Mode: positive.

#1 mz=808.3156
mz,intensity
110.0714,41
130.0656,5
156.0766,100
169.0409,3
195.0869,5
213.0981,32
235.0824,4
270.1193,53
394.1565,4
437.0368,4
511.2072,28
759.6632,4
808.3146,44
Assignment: By mass alone: 156.0766 C6H10N3O2+, 130.0656 C9H8N+, 110.0714 C5H8N3+. RT = 4.3 min

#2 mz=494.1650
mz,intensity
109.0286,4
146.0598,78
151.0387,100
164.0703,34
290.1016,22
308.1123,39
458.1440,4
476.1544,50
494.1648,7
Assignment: Likely formula C23H27NO11 ([M+H]+, ion C23H28NO11+). Estimated probability 0.86. RT = 4.3 min

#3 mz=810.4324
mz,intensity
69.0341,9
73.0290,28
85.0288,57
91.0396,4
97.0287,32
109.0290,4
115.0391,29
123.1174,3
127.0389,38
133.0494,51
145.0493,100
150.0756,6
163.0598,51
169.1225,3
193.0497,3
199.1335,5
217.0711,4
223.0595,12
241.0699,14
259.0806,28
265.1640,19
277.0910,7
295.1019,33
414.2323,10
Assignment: [2M+NH4]+ of C17H32O10; a weak lead is hexyl 6-O-pentopyranosylhexopyranoside, CCCCCCOC1OC(COC2OCC(O)C(O)C2O)C(O)C(O)C1O or something close to it. Class: Fatty Acyls. Another ion of the same compound would help confirm this. Estimated probability 0.52. RT = 4.5 min

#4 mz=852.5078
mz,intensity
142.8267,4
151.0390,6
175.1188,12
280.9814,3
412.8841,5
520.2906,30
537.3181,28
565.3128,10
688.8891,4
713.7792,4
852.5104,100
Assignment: Ion formula probably C38H76NO19+. The selected precursor is its M+2 isotope peak. RT = 4.6 min

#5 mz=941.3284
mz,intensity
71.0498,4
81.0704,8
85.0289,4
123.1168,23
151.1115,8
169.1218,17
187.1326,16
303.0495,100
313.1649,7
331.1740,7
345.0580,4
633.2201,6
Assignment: By mass alone: 123.1168 C9H15+, 81.0704 C6H9+. RT = 4.8 min

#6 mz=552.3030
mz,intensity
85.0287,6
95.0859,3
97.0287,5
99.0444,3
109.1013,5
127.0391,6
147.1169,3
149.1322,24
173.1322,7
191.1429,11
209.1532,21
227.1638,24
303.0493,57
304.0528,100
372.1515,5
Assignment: Main product ions: 304.0528 C7H14NO12+, 303.0493 C15H11O7+. Ion formula probably C25H46NO12+. Estimated probability 0.57. RT = 4.8 min

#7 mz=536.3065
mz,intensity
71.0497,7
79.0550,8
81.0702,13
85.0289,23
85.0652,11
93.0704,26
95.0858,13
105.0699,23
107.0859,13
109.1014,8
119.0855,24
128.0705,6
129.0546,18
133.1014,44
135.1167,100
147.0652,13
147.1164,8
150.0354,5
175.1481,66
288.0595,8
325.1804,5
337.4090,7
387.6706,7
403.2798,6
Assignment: Fragments: 175.1481 C13H19+, 135.1167 C10H15+, 133.1014 C10H13+, 119.0855 C9H11+, 93.0704 C7H9+, 85.0289 C4H5O2+. Likely formula C25H42O11 ([M+NH4]+, ion C25H46NO11+). Estimated probability 0.70. RT = 4.9 min.
Candidates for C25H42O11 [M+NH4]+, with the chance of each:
  Gusanlungionoside D, CC1=CC(=O)CC(C)(C)C1CCC(C)OC1OC(CO)C(O)C(O)C1OC1OC(C)C(O)C(O)C1O (0.34)
  Blumenol C O-[rhamnosyl-(1->6)-glucoside], CC1=CC(=O)CC(C)(C)C1CCC(C)OC1OC(COC2OC(C)C(O)C(O)C2O)C(O)C(O)C1O (0.07)
  none of these (0.59)

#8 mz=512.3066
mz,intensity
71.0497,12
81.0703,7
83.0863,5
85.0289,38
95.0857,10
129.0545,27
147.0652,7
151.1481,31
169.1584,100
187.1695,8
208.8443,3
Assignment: Fragments: 169.1584 C11H21O+, 151.1481 C11H19+, 129.0545 C6H9O3+, 95.0857 C7H11+, 85.0289 C4H5O2+, 71.0497 C4H7O+. Ion formula probably C23H46NO11+. Estimated probability 0.88. RT = 4.9 min

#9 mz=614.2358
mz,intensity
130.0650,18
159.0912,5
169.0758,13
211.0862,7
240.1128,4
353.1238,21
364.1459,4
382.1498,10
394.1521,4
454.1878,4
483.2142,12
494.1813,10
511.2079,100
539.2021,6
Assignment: By mass alone: 159.0912 C10H11N2+, 130.0650 C9H8N+. RT = 4.9 min

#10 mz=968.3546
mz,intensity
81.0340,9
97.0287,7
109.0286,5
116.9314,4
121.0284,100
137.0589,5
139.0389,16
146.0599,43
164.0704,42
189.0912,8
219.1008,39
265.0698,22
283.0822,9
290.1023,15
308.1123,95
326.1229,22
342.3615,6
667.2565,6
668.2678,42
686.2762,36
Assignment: By mass alone: 109.0286 C6H5O2+, 97.0287 C5H5O2+, 81.0340 C5H5O+. RT = 4.9 min

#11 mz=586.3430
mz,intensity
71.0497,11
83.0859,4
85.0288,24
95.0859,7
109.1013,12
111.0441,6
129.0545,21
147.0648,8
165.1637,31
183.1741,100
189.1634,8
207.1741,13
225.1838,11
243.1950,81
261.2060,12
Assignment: Assigned ions: 243.1950 C14H27O3+, 183.1741 C12H23O+, 165.1637 C12H21+, 85.0288 C4H5O2+. Ion formula probably C26H52NO13+. Estimated probability 0.57. RT = 5.0 min.
Candidates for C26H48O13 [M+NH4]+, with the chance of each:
  CC1OC(C(C)(C)C)C(OC2OC(CC(C)(C)C)C(O)C(O)C2OC2OC(CO)C(O)C(O)C2O)C(O)C1O (0.10)
  none of these (0.90)

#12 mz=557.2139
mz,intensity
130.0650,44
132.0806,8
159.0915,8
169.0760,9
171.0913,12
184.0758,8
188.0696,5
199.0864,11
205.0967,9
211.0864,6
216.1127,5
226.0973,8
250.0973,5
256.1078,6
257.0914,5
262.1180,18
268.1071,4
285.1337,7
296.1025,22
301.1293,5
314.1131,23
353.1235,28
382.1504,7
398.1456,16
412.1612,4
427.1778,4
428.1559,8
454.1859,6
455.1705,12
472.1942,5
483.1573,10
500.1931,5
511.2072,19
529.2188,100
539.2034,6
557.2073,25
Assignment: Candidate ion formulas, none certain: C29H29N6O6+, score 0.23. Mass differences fit CO to 529.2188, CH2O2 to 511.2072. By mass alone: 171.0913 C11H11N2+, 159.0915 C10H11N2+, 132.0806 C9H10N+, 130.0650 C9H8N+. RT = 5.2 min

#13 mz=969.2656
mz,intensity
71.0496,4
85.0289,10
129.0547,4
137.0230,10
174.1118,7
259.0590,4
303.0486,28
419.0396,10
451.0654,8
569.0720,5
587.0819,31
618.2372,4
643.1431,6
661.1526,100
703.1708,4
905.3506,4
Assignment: Ion formula probably C44H50NaO23+. Another ion of the same compound would help confirm this. Estimated probability 0.61. RT = 5.3 min

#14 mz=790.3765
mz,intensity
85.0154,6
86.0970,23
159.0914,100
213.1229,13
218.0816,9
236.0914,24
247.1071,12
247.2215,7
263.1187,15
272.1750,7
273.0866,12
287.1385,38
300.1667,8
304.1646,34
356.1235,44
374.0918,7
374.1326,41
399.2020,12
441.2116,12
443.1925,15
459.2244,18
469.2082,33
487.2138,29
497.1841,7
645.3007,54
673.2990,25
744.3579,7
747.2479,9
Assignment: By mass alone: 159.0914 C10H11N2+, 86.0970 C5H12N+. RT = 5.4 min

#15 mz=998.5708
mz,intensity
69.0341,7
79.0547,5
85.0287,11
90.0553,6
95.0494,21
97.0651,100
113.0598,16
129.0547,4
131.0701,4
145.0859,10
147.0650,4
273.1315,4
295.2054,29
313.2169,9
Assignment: By mass alone: 113.0598 C6H9O2+, 97.0651 C6H9O+, 95.0494 C6H7O+, 90.0553 C3H8NO2+, 85.0287 C4H5O2+, 69.0341 C4H5O+. RT = 5.5 min

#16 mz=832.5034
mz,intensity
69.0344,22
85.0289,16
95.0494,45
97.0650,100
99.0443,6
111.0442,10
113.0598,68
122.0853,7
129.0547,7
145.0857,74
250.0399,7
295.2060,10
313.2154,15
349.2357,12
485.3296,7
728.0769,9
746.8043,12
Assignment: Main product ions: 145.0857 C7H13O3+, 113.0598 C6H9O2+, 97.0650 C6H9O+, 95.0494 C6H7O+. Ion formula probably C42H74NO15+. Class: Steroids and steroid derivatives. Estimated probability 0.67. RT = 5.6 min.
Candidates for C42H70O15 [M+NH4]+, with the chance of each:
  COC1CC(OC2CCC3(C)C(=CCC4C3C(O)C(O)C3(C)C(C(C)O)CCC43O)C2)OC(C)C1OC1CC(OC)C(OC2OC(C)C(O)C(OC)C2O)C(C)O1 (0.43)
  COC1CC(OC2C(C)OC(OC3C(C)OC(OC4CCC5(C)C(=CCC6(O)C5CC(O)C5(C)C(O)(C(C)O)CCC65O)C4)CC3OC)CC2OC)OC(C)C1O (0.08)
  COC1CC(OC2CCC3(C)C(=CCC4C3C(O)C(O)C3(C)C(C(C)O)CCC43O)C2)OC(C)C1OC1CC(OC)C(OC2OC(C)C(O)C(O)C2OC)C(C)O1 (0.05)
  none of these (0.44)

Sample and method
Sample origin: Stapelia
MS platform: Orbitrap Fusion
Material: flower
Setting: botanical garden, adult live plants
Project: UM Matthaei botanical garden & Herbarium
